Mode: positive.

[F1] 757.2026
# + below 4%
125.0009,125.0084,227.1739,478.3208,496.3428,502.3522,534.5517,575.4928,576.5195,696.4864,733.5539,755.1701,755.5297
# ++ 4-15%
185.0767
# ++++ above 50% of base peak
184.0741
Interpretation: No confident match or formula. Eluted at 6.3 min.

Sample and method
Sample origin: Homo sapiens
Study design: Fasted plasma from bipolar disorder patients and healthy controls was profiled by lipidomics after a 7-day diet journaling period. The aim is to find differences in lipid concentrations between bipolar and control subjects while correcting for diet, age, gender and medication.
Sample metadata: clinical group: bipolar disorder (type I); method: positive mode QTOF; material: fasted plasma
Study: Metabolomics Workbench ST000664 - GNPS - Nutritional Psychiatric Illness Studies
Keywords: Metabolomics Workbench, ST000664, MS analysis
